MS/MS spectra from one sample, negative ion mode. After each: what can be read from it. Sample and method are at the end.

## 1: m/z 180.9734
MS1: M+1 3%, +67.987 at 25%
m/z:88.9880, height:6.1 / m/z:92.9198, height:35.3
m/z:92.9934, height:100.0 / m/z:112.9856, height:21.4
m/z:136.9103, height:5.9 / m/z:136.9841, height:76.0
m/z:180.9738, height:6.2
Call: Reads as inorganic or metal-containing ion. RT = 354 s Energy setting: 40.

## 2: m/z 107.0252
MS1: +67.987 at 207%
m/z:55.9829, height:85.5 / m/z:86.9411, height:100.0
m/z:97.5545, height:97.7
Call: Ion formula C5H3N2O-; adduct and structure open. A better scan would help confirm this. Much of the strong signal is not assigned to this ion. RT = 357 s Energy setting: 40.

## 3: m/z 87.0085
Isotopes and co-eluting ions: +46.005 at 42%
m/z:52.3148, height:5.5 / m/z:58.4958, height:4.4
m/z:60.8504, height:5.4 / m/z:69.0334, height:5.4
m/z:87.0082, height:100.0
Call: Best ion formula, uncertain: C3H3O3-. This ion alone may not settle the call. RT = 361 s Energy setting: 40.

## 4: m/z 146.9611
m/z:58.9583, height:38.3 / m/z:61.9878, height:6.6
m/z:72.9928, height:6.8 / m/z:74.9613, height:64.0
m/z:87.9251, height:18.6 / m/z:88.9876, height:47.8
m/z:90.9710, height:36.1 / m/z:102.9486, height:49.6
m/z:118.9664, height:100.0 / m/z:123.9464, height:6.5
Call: Reads as inorganic or metal-containing ion. The spectrum may be mixed. RT = 362 s Energy setting: 40.

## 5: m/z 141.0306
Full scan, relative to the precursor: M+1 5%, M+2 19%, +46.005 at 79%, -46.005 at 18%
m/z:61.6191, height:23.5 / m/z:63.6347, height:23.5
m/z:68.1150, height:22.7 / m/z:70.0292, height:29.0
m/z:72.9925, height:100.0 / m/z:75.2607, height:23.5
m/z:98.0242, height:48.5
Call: Ion formula C5H5N2O3-; adduct and structure open. RT = 364 s Energy setting: 40.
Peak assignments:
  98.0242 C4H4NO2- (HNCO lost)
  72.9925 C2HO3- (C3H4N2 lost)
  70.0292 C3H4NO- (C2HNO2 lost)

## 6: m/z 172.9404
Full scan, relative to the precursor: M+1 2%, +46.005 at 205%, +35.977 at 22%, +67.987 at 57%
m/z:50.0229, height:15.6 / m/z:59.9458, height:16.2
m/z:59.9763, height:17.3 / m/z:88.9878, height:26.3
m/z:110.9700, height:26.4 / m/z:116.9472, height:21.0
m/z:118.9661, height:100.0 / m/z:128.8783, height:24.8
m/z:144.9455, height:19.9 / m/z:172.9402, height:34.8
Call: Reads as inorganic or metal-containing ion. RT = 364 s Energy setting: 40.

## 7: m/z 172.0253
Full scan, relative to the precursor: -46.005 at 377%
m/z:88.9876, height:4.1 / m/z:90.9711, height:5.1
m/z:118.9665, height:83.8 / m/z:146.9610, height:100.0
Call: Reads as inorganic or metal-containing ion. RT = 365 s Energy setting: 40.

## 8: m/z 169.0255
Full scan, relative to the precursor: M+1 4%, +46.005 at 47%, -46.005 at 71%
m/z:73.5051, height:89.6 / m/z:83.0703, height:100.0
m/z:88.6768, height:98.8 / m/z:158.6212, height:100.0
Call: Best ion formula, uncertain: C6H5N2O4-. A better scan would help confirm this. Much of the strong signal is not assigned to this ion. RT = 369 s Energy setting: 40.

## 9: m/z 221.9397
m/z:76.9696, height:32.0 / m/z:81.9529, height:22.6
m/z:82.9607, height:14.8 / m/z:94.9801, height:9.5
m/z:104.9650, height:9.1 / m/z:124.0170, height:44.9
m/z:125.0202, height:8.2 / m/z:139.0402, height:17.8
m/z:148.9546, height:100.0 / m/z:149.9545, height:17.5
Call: Reads as inorganic or metal-containing ion. RT = 372 s Energy setting: 40.

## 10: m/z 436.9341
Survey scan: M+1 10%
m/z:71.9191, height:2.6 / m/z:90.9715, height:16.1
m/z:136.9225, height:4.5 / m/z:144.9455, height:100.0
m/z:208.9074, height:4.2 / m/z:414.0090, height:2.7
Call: Reads as inorganic or metal-containing ion. RT = 374 s Energy setting: 40.

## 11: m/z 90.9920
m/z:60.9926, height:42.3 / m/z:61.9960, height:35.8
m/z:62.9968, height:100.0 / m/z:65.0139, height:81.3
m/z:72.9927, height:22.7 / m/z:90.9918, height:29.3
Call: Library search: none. Formula: undetermined. Neutral losses: CO to 62.9968. The spectrum may be mixed. RT = 375 s Energy setting: 40.

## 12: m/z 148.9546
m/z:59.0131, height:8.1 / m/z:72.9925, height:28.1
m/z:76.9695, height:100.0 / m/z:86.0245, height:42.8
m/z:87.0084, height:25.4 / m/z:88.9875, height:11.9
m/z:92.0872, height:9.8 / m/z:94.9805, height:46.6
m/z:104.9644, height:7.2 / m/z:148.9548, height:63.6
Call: Reads as inorganic or metal-containing ion. RT = 376 s Energy setting: 40.

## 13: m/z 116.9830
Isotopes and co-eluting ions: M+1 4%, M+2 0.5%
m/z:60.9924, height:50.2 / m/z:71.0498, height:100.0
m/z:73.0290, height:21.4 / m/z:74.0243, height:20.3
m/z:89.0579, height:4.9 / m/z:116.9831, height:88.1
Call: Ion formula C3HO5-; adduct and structure open. A better scan would help confirm this. RT = 377 s Energy setting: 40.

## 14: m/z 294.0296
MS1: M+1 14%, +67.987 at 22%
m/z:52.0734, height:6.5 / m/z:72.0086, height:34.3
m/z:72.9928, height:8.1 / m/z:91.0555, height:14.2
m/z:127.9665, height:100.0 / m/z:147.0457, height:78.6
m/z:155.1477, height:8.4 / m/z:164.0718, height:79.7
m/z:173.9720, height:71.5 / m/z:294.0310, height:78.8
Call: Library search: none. Tentative formulas, best first: C9H14NO6P2- 0.11. RT = 377 s Energy setting: 40.

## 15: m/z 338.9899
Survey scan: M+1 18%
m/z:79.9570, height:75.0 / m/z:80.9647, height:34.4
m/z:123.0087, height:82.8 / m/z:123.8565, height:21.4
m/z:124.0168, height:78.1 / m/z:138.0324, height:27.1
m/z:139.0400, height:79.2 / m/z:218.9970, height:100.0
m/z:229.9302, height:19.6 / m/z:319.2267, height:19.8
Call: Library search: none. Tentative formulas, best first: C7H9N4O8P2- 0.77. If right, neutral C7H10N4O8P2, [M-H]-. RT = 378 s Energy setting: 40.

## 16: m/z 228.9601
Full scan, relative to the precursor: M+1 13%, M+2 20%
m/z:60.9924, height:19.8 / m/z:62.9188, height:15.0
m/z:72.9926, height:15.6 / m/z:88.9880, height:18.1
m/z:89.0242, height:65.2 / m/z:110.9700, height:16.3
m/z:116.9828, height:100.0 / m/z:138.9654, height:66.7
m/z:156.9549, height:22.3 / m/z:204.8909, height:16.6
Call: Reads as inorganic or metal-containing ion. RT = 384 s Energy setting: 40.

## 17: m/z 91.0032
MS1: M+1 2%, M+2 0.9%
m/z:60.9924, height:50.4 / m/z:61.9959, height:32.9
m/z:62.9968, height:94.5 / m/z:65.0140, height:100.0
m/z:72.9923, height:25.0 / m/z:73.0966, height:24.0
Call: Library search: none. Formula: undetermined. Neutral losses: H2O to 72.9923, CH2O to 60.9924. RT = 387 s Energy setting: 40.

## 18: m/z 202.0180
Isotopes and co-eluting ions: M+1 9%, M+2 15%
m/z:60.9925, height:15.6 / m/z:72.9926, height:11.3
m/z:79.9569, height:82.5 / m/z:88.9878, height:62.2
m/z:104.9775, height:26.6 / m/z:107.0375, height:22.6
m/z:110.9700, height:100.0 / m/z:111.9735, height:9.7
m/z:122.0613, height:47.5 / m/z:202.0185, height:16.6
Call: Reads as inorganic or metal-containing ion. RT = 389 s Energy setting: 40.

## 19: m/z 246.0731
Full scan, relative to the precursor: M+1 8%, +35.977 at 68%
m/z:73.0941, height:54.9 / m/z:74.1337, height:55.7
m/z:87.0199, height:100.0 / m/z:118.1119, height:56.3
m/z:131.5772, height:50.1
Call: Best ion formula, uncertain: C8H12N3O6-. Much of the strong signal is not assigned to this ion. RT = 391 s Energy setting: 40.

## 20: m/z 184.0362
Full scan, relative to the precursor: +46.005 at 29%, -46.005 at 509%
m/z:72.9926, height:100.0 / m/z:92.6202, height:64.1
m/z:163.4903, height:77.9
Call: Best ion formula, uncertain: C6H6N3O4-. This ion alone may not settle the call. Much of the strong signal is not assigned to this ion. RT = 391 s Energy setting: 40.

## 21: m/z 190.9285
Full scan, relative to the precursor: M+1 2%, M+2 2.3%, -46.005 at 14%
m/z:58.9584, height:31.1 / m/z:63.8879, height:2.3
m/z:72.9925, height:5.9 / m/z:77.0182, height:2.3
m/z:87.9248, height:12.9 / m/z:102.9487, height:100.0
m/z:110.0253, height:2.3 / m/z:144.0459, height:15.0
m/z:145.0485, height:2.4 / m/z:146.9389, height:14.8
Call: Reads as inorganic or metal-containing ion. RT = 392 s Energy setting: 40.

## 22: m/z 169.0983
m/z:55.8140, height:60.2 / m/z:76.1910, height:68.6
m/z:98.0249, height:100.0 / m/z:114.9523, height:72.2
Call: Ion formula C8H13N2O2-; adduct and structure open. A better scan would help confirm this. Much of the strong signal is not assigned to this ion. The spectrum may be mixed. RT = 400 s Energy setting: 40.

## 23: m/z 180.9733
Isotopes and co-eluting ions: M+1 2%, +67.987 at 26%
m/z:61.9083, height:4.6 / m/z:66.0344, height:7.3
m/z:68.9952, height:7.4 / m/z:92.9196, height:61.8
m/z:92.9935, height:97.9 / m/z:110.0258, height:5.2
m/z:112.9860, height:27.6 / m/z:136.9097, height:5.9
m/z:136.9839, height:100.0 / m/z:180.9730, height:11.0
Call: Reads as inorganic or metal-containing ion. RT = 400 s Energy setting: 40.

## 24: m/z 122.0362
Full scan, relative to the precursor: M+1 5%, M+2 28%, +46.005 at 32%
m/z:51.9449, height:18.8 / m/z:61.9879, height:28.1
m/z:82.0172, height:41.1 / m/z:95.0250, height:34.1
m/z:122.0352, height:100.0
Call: Best ion formula, uncertain: C5H4N3O-. A better scan would help confirm this. RT = 401 s Energy setting: 40.
Peak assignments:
  122.0352 C5H4N3O- (precursor)
  95.0250 C4H3N2O- (HCN lost)
  82.0172 C3H2N2O-•

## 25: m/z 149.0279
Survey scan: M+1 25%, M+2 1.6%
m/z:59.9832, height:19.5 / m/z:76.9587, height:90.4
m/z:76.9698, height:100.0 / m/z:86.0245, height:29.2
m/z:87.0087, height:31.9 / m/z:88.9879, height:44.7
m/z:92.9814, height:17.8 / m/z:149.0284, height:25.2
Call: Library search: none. Formula: undetermined. RT = 402 s Energy setting: 40.

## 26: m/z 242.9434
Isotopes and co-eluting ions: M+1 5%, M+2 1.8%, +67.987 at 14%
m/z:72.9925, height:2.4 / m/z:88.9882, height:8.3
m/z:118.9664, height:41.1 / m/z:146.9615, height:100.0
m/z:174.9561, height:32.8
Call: Reads as inorganic or metal-containing ion. RT = 402 s Energy setting: 40.

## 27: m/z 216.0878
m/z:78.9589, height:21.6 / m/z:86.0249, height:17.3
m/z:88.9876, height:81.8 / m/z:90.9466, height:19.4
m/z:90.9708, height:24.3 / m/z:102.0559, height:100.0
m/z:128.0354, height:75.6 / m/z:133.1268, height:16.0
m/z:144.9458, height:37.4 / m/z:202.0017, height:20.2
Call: [M-H]- of C9H15NO5; best candidate, uncertain: 2-(butanoylamino)pentanedioic acid, CCCC(=O)NC(CCC(=O)O)C(=O)O. Class: Carboxylic acids and derivatives. RT = 406 s Energy setting: 40.
Possible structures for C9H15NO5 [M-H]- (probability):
  0.69 2-(butanoylamino)pentanedioic acid, CCCC(=O)NC(CCC(=O)O)C(=O)O
  0.31 other
Peak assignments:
  128.0354 C5H6NO3- (C4H8O2 lost)
  102.0559 C4H8NO2- (C5H6O3 lost)
  88.9876 C2HO4- (C7H13NO lost)
  86.0249 C3H4NO2- (C6H10O3 lost)

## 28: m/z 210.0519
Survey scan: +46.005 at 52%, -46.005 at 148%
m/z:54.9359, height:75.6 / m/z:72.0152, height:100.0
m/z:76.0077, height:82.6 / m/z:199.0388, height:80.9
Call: Best ion formula, uncertain: C8H8N3O4-. Much of the strong signal is not assigned to this ion. RT = 409 s Energy setting: 40.

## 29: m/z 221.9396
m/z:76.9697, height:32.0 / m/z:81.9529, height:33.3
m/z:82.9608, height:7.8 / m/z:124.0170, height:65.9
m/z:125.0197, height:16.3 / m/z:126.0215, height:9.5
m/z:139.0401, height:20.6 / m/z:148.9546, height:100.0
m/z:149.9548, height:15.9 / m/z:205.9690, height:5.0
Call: Reads as inorganic or metal-containing ion. RT = 409 s Energy setting: 40.

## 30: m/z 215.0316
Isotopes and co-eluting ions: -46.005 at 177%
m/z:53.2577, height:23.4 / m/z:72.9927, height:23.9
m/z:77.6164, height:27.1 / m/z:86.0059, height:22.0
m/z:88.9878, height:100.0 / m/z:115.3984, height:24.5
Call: Best ion formula, uncertain: C7H7N2O6-. This ion alone may not settle the call. RT = 411 s Energy setting: 40.
Peak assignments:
  88.9878 C2HO4- (C5H6N2O2 lost)
  72.9927 C2HO3- (C5H6N2O3 lost)

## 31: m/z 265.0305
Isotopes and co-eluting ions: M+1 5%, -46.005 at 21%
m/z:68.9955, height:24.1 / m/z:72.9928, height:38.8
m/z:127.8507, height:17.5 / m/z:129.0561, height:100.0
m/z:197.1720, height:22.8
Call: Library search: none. Tentative formulas, best first: C9H14O5PS- 0.16. RT = 413 s Energy setting: 40.

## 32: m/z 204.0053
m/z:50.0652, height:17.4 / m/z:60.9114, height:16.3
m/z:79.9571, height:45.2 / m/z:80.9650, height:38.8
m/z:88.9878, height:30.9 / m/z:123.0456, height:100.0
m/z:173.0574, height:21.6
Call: Ion C7H7O5S-, likely [M-H]- of C7H8O5S; structure open. Class: Organic sulfuric acids and derivatives. The selected precursor is its M+1 isotope peak. The spectrum may be mixed. RT = 418 s Energy setting: 40.

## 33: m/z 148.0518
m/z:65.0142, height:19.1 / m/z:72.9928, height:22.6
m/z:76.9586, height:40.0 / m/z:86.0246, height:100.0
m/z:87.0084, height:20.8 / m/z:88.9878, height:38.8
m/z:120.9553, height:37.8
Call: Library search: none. Formula: undetermined. The spectrum may be mixed. RT = 422 s Energy setting: 40.

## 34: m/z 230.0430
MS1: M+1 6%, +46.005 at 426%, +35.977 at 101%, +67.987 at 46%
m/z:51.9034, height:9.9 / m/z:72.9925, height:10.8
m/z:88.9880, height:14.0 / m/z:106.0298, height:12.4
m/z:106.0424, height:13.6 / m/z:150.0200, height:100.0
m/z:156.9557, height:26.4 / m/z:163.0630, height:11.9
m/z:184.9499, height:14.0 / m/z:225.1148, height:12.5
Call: Best ion formula, uncertain: C10H9NNaO4-. This ion alone may not settle the call. RT = 425 s Energy setting: 40.
Peak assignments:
  163.0630 C9H9NO2-•
  150.0200 C7H4NO3- (C3H5NaO lost)
  106.0424 C7H6O-•
  106.0298 C6H4NO- (C4H5NaO3 lost)
  88.9880 C2HO4- (C8H8NNa lost)
  72.9925 C2HO3- (C8H8NNaO lost)

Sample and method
Organism: Canis lupus familiaris
Acquired on: Thermo Q Exactive Orbitrap
Preparation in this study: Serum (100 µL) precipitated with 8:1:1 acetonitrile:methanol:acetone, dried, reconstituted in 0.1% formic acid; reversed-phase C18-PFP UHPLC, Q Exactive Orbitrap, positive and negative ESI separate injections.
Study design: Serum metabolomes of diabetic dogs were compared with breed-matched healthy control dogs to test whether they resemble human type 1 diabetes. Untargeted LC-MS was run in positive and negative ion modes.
Material: serum
This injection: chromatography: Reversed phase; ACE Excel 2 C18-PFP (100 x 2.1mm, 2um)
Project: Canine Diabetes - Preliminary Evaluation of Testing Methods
